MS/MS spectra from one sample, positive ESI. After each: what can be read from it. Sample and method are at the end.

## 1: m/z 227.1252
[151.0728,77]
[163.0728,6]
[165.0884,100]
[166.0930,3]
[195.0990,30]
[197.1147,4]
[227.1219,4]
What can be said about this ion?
Tentative composition C8H15N6O2+. Another ion of the same compound would help confirm this. (p = 0.64). Elutes at 1.1 min.
Annotated peaks: 197.1147 C7H13N6O+ (CH2O lost) | 195.0990 C7H11N6O+ (CH4O lost) | 165.0884 C6H9N6+ (C2H6O2 lost) | 163.0728 C6H7N6+ (C2H8O2 lost)

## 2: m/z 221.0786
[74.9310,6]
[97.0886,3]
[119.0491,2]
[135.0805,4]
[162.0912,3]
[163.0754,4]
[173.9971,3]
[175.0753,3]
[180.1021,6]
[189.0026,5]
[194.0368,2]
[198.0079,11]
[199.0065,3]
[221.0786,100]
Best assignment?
The ion is C10H14NaO4+. Another ion of the same compound would help confirm this. Elutes at 1.1 min.

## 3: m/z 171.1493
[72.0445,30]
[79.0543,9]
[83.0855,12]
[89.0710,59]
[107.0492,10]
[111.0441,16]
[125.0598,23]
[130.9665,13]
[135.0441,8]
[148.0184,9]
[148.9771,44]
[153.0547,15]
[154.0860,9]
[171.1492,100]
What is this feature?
C9H19N2O+; most likely C9H18N2O as [M+H]+. No structure assigned. Elutes at 1.1 min.

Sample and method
Organism or sample type: Alternaria
Mass spectrometer: Q Exactive
Time: 3 weeks
Material: fungal culture extract
Extract: ethyl acetate
Method: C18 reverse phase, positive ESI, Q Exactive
Study: Chemical and Genetic Fungal Diversity
Tags: LCMS, ALTERNARIA
